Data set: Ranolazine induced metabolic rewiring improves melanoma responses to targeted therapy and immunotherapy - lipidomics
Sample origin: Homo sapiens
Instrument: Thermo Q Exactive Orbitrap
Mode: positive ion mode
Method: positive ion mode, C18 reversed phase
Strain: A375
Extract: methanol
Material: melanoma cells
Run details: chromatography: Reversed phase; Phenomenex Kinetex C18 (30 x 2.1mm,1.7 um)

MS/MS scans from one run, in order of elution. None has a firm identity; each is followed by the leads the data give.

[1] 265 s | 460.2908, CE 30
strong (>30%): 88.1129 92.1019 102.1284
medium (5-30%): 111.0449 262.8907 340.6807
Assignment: By mass alone: 111.0449 C6H7O2+, 102.1284 C6H16N+, 88.1129 C5H14N+. The spectrum may be mixed.

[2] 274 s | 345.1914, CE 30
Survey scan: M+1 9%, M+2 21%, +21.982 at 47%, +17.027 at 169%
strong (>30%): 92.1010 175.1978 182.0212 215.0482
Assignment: Tentative composition C17H29O7+. Another ion of the same compound would help confirm this. Some main peaks are unassigned, so the spectrum may be mixed.

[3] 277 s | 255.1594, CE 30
strong (>30%): 57.0706 [C4H9+] 62.9706 69.0705 [C5H9+] 92.1040 95.0862 [C7H11+] 107.0863 [C8H11+] 109.1015 [C8H13+] 111.0803 [C7H11O+] 113.0599 [C6H9O2+] 123.0807 [C8H11O+] 219.1001
Assignment: The ion is C14H23O4+. This scan alone may not settle the call. Estimated probability 0.92. The spectrum may be mixed.
Chance of each structure for C14H22O4 [M+H]+: CCC1(C(C)C)OC(=O)C(=C(C)OC(C)=O)C1C, p=0.08 | 10-acetyloxy-4,8-dimethyldeca-3,8-dienoic acid, CC(=O)OCC=C(C)CCCC(C)=CCC(=O)O, p=0.03 | CC(=O)OC1(C)CCC(C2(C)CCC(=O)O2)C1C (in silico), p=0.03 | other, p=0.86

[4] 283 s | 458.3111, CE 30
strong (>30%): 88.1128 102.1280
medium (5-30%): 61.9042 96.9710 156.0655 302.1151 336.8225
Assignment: By mass alone: 102.1280 C6H16N+, 88.1128 C5H14N+. Candidate ion formulas, none certain: C24H44NO7+ 0.39. The spectrum may be mixed.

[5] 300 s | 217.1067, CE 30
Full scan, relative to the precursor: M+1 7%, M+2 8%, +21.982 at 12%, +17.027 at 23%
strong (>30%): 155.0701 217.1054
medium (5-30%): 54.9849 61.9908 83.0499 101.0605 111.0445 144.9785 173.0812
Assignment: By mass alone: 111.0445 C6H7O2+, 101.0605 C5H9O2+, 83.0499 C5H7O+.
